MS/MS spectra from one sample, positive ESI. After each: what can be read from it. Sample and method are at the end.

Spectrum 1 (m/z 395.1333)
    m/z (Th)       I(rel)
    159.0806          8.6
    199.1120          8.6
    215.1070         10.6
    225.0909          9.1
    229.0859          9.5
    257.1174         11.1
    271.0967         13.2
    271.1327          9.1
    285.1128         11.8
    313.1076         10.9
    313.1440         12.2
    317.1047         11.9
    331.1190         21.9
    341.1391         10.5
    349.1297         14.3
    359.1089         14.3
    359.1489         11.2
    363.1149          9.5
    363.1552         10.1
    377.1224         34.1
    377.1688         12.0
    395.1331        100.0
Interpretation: Likely formula C19H22O9 ([M+H]+, ion C19H23O9+). Confidence 0.88. RT = 4.3 min.
Peak formulas, by exact mass: 159.0806 = C11H11O+; 199.1120 = C14H15O+ loss of C5H8O8; 215.1070 = C14H15O2+ loss of C5H8O7; 225.0909 = C15H13O2+ loss of C4H10O7; 229.0859 = C14H13O3+ loss of C5H10O6; 257.1174 = C16H17O3+ loss of C3H6O6; 271.0967 = C16H15O4+ loss of C3H8O5; 271.1327 = C17H19O3+ loss of C2H4O6; 285.1128 = C17H17O4+ loss of C2H6O5; 313.1076 = C18H17O5+ loss of CH6O4; 377.1224 = C19H21O8+ loss of H2O; 395.1331 = C19H23O9+ precursor

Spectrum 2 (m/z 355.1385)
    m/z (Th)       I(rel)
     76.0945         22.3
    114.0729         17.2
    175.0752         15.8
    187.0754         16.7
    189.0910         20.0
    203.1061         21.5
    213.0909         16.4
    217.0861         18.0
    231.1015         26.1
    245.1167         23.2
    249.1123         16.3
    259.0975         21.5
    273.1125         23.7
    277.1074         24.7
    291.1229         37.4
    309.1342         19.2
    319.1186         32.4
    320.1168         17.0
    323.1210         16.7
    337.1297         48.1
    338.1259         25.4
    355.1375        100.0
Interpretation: Likely formula C17H22O8 ([M+H]+, ion C17H23O8+). Confidence 0.93. RT = 4.3 min.
Peak formulas, by exact mass: 175.0752 = C11H11O2+ loss of C6H12O6; 187.0754 = C12H11O2+ loss of C5H12O6; 189.0910 = C12H13O2+ loss of C5H10O6; 203.1061 = C13H15O2+ loss of C4H8O6; 213.0909 = C14H13O2+ loss of C3H10O6; 217.0861 = C13H13O3+ loss of C4H10O5; 231.1015 = C14H15O3+ loss of C3H8O5; 245.1167 = C15H17O3+ loss of C2H6O5; 249.1123 = C14H17O4+ loss of C3H6O4; 259.0975 = C15H15O4+ loss of C2H8O4; 273.1125 = C16H17O4+ loss of CH6O4; 277.1074 = C15H17O5+ loss of C2H6O3; 291.1229 = C16H19O5+ loss of CH2O2 + H2O; 309.1342 = C16H21O6+ loss of CH2O2; 319.1186 = C17H19O6+ loss of 2 H2O; 355.1375 = C17H23O8+ precursor

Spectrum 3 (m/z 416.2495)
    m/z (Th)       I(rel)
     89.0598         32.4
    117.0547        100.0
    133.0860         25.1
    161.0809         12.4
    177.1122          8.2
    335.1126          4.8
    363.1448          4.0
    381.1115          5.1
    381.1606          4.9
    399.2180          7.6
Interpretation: Tentatively COC(=O)COCCOCCOCCOCCOCCOCCOCCO or a related isomer (C17H34O10, [M+NH4]+). Likely class: Carboxylic acids and derivatives. Confidence 0.52. RT = 4.4 min.
Candidates for C17H34O10 [M+NH4]+, with the chance of each: COC(=O)COCCOCCOCCOCCOCCOCCOCCO (38%); not listed (62%)
Peak formulas, by exact mass: 89.0598 = C4H9O2+; 117.0547 = C5H9O3+; 133.0860 = C6H13O3+; 161.0809 = C7H13O4+; 177.1122 = C8H17O4+

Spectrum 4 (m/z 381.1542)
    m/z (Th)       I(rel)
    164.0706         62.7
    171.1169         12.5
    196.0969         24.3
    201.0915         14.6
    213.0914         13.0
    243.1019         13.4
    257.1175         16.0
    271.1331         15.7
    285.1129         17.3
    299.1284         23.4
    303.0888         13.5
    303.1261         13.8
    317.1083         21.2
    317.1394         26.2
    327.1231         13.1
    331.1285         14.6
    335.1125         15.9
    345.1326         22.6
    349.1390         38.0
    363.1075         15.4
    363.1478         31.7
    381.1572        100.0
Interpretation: Precursor loses 2 H2O to 345.1326, C2H6O to 335.1125, CH2O2 + H2O to 317.1394, C6H12O6 to 201.0915. Low-mass fragments fit 171.1169 C13H15+. RT = 4.4 min

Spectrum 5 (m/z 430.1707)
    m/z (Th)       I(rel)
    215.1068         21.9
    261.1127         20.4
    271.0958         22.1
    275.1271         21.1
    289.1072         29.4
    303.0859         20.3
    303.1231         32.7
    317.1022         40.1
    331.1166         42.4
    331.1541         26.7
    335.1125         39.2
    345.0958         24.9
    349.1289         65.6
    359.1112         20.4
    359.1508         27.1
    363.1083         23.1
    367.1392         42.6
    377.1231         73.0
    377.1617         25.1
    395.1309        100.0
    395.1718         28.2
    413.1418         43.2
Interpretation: Likely formula C19H24O10 ([M+NH4]+, ion C19H28NO10+). Confidence 0.97. RT = 4.4 min.
Peak formulas, by exact mass: 215.1068 = C14H15O2+; 261.1127 = C15H17O4+ loss of C4H11NO6; 271.0958 = C16H15O4+ loss of C3H13NO6; 275.1271 = C16H19O4+ loss of C3H9NO6; 289.1072 = C16H17O5+ loss of C3H11NO5; 303.0859 = C16H15O6+ loss of C3H13NO4; 303.1231 = C17H19O5+ loss of C2H9NO5; 317.1022 = C17H17O6+ loss of C2H11NO4; 335.1125 = C17H19O7+ loss of C2H9NO3; 349.1289 = C18H21O7+ loss of CH7NO3; 363.1083 = C18H19O8+ loss of CH9NO2; 367.1392 = C18H23O8+ loss of CH5NO2; 377.1231 = C19H21O8+ loss of 2 H2O + NH3

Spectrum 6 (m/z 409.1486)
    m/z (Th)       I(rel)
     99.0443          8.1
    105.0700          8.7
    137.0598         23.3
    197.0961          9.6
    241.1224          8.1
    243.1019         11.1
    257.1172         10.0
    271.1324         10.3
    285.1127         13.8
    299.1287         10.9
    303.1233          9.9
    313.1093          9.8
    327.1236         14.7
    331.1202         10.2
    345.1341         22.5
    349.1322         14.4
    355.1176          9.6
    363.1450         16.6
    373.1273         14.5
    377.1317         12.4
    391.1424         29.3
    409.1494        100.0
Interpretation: Ion formula probably C20H25O9+. Confidence 0.66. RT = 4.4 min.
Candidates for C20H24O9 [M+H]+, with the chance of each: Eurycomanone, C=C1C(O)C2(O)OCC34C(CC5C(C)=CC(=O)C(O)C5(C)C23)OC(=O)C(O)C14O (32%); not listed (68%)
Peak formulas, by exact mass: 99.0443 = C5H7O2+; 105.0700 = C8H9+; 137.0598 = C8H9O2+; 197.0961 = C14H13O+; 241.1224 = C16H17O2+ loss of C4H8O7; 243.1019 = C15H15O3+ loss of C5H10O6; 257.1172 = C16H17O3+ loss of C4H8O6; 271.1324 = C17H19O3+ loss of C3H6O6; 285.1127 = C17H17O4+ loss of C3H8O5; 299.1287 = C18H19O4+ loss of C2H6O5; 303.1233 = C17H19O5+ loss of C3H6O4; 327.1236 = C19H19O5+ loss of CH6O4; 345.1341 = C19H21O6+ loss of CH2O2 + H2O; 355.1176 = C20H19O6+ loss of 3 H2O; 363.1450 = C19H23O7+ loss of CH2O2; 373.1273 = C20H21O7+ loss of 2 H2O; 409.1494 = C20H25O9+ precursor

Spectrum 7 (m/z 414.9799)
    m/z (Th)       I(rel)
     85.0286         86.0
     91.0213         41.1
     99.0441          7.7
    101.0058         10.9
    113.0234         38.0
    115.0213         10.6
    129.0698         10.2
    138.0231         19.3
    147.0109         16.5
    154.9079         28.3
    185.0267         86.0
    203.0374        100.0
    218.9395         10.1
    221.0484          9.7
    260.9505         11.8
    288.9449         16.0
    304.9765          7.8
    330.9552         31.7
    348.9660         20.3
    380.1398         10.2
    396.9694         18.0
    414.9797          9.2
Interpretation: Precursor loses H2O to 396.9694. Low-mass fragments fit 129.0698 C10H9+, 113.0234 C5H5O3+, 99.0441 C5H7O2+, 85.0286 C4H5O2+. RT = 4.5 min

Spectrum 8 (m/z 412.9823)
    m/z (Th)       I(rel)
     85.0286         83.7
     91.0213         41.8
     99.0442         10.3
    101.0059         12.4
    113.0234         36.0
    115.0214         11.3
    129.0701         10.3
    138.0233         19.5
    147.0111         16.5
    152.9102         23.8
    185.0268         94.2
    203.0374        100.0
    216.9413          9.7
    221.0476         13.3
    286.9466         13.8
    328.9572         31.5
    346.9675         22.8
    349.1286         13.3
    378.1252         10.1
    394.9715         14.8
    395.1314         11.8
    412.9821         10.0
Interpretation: Reads as metal adduct ion. Confidence 0.55. RT = 4.5 min

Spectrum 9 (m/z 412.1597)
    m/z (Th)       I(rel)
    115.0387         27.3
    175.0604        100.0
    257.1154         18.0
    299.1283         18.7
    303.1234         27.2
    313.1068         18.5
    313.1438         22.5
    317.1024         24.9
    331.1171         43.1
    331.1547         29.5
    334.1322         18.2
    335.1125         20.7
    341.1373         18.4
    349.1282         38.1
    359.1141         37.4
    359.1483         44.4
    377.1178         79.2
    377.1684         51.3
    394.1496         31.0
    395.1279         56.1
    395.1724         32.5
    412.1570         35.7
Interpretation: Ion formula probably C19H26NO9+. Confidence 0.75. RT = 4.6 min.
Peak formulas, by exact mass: 115.0387 = C5H7O3+; 175.0604 = C7H11O5+; 299.1283 = C18H19O4+ loss of CH7NO5; 303.1234 = C17H19O5+ loss of C2H7NO4; 313.1068 = C18H17O5+ loss of CH9NO4; 317.1024 = C17H17O6+ loss of C2H9NO3; 331.1171 = C18H19O6+ loss of CH7NO3; 335.1125 = C17H19O7+ loss of C2H7NO2; 349.1282 = C18H21O7+ loss of CH5NO2; 394.1496 = C19H24NO8+ loss of H2O; 412.1570 = C19H26NO9+ precursor

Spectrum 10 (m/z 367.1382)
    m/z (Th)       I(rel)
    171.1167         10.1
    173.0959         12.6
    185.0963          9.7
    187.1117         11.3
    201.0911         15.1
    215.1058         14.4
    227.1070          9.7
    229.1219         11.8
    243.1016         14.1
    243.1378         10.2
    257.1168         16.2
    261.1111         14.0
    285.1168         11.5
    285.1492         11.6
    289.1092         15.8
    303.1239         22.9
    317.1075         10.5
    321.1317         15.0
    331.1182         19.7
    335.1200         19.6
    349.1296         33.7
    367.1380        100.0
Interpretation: Likely formula C18H22O8 ([M+H]+, ion C18H23O8+). Confidence 0.95. RT = 4.6 min.
Peak formulas, by exact mass: 171.1167 = C13H15+ loss of C5H8O8; 173.0959 = C12H13O+ loss of C6H10O7; 185.0963 = C13H13O+ loss of C5H10O7; 187.1117 = C13H15O+ loss of C5H8O7; 201.0911 = C13H13O2+ loss of C5H10O6; 215.1058 = C14H15O2+ loss of C4H8O6; 227.1070 = C15H15O2+ loss of C3H8O6; 229.1219 = C15H17O2+ loss of C3H6O6; 243.1016 = C15H15O3+ loss of C3H8O5; 243.1378 = C16H19O2+ loss of C2H4O6; 257.1168 = C16H17O3+ loss of C2H6O5; 331.1182 = C18H19O6+ loss of 2 H2O; 367.1380 = C18H23O8+ precursor

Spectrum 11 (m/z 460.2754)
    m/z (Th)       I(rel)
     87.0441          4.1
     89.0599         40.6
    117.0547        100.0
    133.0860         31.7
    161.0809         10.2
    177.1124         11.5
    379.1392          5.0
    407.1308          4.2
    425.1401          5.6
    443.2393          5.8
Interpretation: [M+NH4]+ of C19H38O11, probably COC(=O)COCCOCCOCCOCCOCCOCCOCCOCCO. Likely class: Carboxylic acids and derivatives. Confidence 0.71. RT = 4.6 min.
Candidates for C19H38O11 [M+NH4]+, with the chance of each: COC(=O)COCCOCCOCCOCCOCCOCCOCCOCCO (71%); O=C(O)CCOCCOCCOCCOCCOCCOCCOCCOCCO (5%); not listed (24%)
Peak formulas, by exact mass: 87.0441 = C4H7O2+; 89.0599 = C4H9O2+ (*CCOCCO); 117.0547 = C5H9O3+; 133.0860 = C6H13O3+ (*CCOCCOCCO); 161.0809 = C7H13O4+; 177.1124 = C8H17O4+ (*CCOCCOCCOCCO)

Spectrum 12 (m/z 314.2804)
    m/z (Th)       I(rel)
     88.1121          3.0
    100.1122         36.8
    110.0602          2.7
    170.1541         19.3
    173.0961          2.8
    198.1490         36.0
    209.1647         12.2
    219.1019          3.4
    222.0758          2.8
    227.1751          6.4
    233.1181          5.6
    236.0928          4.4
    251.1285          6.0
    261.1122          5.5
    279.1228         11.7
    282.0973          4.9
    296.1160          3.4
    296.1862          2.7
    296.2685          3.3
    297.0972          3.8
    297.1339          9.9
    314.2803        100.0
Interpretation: Likely formula C17H35N3O2 ([M+H]+, ion C17H36N3O2+). Confidence 0.86. RT = 4.6 min.
Candidates for C17H35N3O2 [M+H]+, with the chance of each: CCCCCNC(=O)CCCCC(=O)NCCCCCCN (in silico) (16%); not listed (84%)
Peak formulas, by exact mass: 88.1121 = C5H14N+; 100.1122 = C6H14N+; 110.0602 = C6H8NO+; 170.1541 = C10H20NO+ loss of C7H16N2O; 198.1490 = C11H20NO2+ loss of C6H16N2; 227.1751 = C12H23N2O2+ loss of C5H13N; 314.2803 = C17H36N3O2+ precursor

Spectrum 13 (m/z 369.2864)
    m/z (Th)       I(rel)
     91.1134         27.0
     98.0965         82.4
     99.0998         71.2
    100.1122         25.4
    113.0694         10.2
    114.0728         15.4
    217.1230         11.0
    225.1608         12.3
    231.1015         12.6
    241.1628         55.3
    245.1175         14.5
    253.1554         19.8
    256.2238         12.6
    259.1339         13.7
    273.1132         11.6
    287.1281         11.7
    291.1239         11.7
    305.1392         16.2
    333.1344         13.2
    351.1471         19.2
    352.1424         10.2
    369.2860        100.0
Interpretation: Low-mass fragments fit 100.1122 C6H14N+, 98.0965 C6H12N+. RT = 4.7 min

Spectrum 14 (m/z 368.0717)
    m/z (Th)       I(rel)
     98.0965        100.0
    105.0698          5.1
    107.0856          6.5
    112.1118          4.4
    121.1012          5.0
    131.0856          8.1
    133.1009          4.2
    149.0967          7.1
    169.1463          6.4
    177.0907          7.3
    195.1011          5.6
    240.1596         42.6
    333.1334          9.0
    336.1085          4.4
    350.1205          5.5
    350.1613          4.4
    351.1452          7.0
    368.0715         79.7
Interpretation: Low-mass fragments fit 131.0856 C10H11+, 107.0856 C8H11+, 105.0698 C8H9+, 98.0965 C6H12N+. RT = 4.7 min

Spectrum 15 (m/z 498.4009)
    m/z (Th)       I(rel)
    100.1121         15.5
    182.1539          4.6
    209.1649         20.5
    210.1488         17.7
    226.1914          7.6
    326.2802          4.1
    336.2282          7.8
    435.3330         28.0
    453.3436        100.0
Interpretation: Ion formula probably C25H56NO8+. This spectrum alone may not be enough to confirm it. Confidence 0.58. RT = 4.7 min.
Candidates for C25H52O8 [M+NH4]+, with the chance of each: CCCCCCCCCCCOCCOCCOCCOCCOCCOCCOCCO (35%); not listed (65%)
Peak formulas, by exact mass: 182.1539 = C11H20NO+; 210.1488 = C12H20NO2+; 435.3330 = C23H47O7+ loss of C2H9NO; 453.3436 = C23H49O8+ loss of C2H7N

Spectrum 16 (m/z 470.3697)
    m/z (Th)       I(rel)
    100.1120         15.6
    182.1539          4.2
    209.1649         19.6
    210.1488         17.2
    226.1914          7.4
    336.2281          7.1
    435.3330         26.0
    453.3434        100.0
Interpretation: [M+NH4]+ of C24H44N4O4; best candidate, uncertain: O=C1CCCCC(=O)NCCCCCCNC(=O)CCCCC(=O)NCCCCCCN1. Likely class: Lactams. Confidence 0.68. RT = 4.7 min.
Candidates for C24H44N4O4 [M+NH4]+, with the chance of each: O=C1CCCCC(=O)NCCCCCCNC(=O)CCCCC(=O)NCCCCCCN1 (68%); not listed (32%)
Peak formulas, by exact mass: 100.1120 = C6H14N+; 182.1539 = C11H20NO+; 209.1649 = C12H21N2O+; 210.1488 = C12H20NO2+; 226.1914 = C12H24N3O+; 435.3330 = C24H43N4O3+ loss of H2O + NH3; 453.3434 = C24H45N4O4+ loss of NH3

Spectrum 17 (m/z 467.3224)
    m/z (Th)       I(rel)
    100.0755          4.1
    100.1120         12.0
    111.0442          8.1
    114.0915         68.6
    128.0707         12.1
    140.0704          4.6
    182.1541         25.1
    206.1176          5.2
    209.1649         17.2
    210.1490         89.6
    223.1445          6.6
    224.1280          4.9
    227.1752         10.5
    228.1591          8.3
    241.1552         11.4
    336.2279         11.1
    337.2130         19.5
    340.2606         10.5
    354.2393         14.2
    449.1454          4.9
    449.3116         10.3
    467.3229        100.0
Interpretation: Likely formula C24H42N4O5 ([M+H]+, ion C24H43N4O5+). Confidence 0.81. RT = 4.7 min.
Peak formulas, by exact mass: 100.0755 = C5H10NO+; 100.1120 = C6H14N+; 111.0442 = C6H7O2+; 114.0915 = C6H12NO+; 128.0707 = C6H10NO2+; 140.0704 = C7H10NO2+; 182.1541 = C11H20NO+; 206.1176 = C12H16NO2+; 209.1649 = C12H21N2O+; 210.1490 = C12H20NO2+; 223.1445 = C12H19N2O2+; 224.1280 = C12H18NO3+; 227.1752 = C12H23N2O2+; 228.1591 = C12H22NO3+; 241.1552 = C12H21N2O3+; 336.2279 = C18H30N3O3+ loss of C6H13NO2; 337.2130 = C18H29N2O4+ loss of C6H14N2O; 354.2393 = C18H32N3O4+ loss of C6H11NO; 449.3116 = C24H41N4O4+ loss of H2O; 467.3229 = C24H43N4O5+ precursor

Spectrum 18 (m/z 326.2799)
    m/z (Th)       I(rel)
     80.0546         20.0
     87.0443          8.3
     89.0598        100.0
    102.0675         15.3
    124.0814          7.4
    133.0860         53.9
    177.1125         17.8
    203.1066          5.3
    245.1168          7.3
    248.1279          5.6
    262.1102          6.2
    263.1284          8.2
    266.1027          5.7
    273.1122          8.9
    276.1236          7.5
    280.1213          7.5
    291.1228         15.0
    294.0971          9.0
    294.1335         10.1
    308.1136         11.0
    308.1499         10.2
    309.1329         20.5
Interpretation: The ion is C18H36N3O2+. This scan alone may not settle the call. RT = 4.7 min

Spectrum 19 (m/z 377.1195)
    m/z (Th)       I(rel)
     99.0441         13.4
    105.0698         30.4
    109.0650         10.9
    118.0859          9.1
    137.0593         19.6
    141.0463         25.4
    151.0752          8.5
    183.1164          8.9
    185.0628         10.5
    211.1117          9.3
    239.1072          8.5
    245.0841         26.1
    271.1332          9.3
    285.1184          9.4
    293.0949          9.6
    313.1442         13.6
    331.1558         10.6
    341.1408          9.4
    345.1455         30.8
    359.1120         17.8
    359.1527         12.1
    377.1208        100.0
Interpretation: Likely calcium adduct ion: CaC17H25N2O3S+. Confidence 0.53. RT = 4.8 min

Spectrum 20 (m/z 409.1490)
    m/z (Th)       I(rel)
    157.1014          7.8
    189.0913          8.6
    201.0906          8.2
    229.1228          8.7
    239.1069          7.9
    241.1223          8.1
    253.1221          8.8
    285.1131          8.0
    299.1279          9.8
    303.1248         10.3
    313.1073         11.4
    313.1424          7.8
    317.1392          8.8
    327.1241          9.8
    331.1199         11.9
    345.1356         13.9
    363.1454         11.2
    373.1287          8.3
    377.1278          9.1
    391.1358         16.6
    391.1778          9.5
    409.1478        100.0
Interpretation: Likely formula C20H24O9 ([M+H]+, ion C20H25O9+). Confidence 0.88. RT = 4.9 min.
Peak formulas, by exact mass: 157.1014 = C12H13+; 189.0913 = C12H13O2+; 201.0906 = C13H13O2+; 229.1228 = C15H17O2+ loss of C5H8O7; 239.1069 = C16H15O2+ loss of C4H10O7; 241.1223 = C16H17O2+ loss of C4H8O7; 253.1221 = C17H17O2+ loss of C3H8O7; 285.1131 = C17H17O4+ loss of C3H8O5; 299.1279 = C18H19O4+ loss of C2H6O5; 313.1073 = C18H17O5+ loss of C2H8O4; 317.1392 = C18H21O5+ loss of C2H4O4; 373.1287 = C20H21O7+ loss of 2 H2O; 409.1478 = C20H25O9+ precursor

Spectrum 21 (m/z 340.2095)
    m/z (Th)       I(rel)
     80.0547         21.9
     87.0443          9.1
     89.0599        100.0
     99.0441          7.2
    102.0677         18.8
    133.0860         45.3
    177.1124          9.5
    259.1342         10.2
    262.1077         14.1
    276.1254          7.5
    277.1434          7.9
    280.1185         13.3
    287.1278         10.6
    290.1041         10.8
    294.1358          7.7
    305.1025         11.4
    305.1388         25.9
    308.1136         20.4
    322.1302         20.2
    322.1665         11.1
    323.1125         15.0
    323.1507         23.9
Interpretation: Low-mass fragments fit 133.0860 C6H13O3+, 99.0441 C5H7O2+, 89.0599 C4H9O2+, 87.0443 C4H7O2+. Often a marker: 133.0860 (polyethylene glycol unit), 89.0599 (polyethylene glycol unit); isomers are possible. RT = 4.9 min

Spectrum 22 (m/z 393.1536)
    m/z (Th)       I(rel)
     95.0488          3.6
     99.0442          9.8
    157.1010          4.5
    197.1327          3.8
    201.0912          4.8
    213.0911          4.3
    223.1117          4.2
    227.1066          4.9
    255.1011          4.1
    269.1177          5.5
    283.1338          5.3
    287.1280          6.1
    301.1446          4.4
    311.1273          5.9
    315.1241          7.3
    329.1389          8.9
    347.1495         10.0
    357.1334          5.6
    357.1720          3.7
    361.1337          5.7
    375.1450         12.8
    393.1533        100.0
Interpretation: Precursor loses 2 H2O to 357.1334, C6H12O6 to 213.0911. Ranked ion formulas (unconfirmed): C20H25O8+, score 0.82. Top candidate: [M+H]+ of C20H24O8. Under C20H25O8+: main product ions: 375.1450 C20H23O7+, 357.1334 C20H21O6+, 347.1495 C19H23O6+, 329.1389 C19H21O5+, 311.1273 C19H19O4+, 287.1280 C17H19O4+, 283.1338 C18H19O3+, 269.1177 C17H17O3+, 255.1011 C16H15O3+, 227.1066 C15H15O2+, 223.1117 C16H15O+, 213.0911 C14H13O2+, 201.0912 C13H13O2+, 197.1327 C15H17+, 157.1010 C12H13+, 99.0442 C5H7O2+, 95.0488 C6H7O+. RT = 4.9 min

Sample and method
Source given for the study: environmental samples
Mass spectrometer: Q Exactive
Setting: dark incubation experiment
Material: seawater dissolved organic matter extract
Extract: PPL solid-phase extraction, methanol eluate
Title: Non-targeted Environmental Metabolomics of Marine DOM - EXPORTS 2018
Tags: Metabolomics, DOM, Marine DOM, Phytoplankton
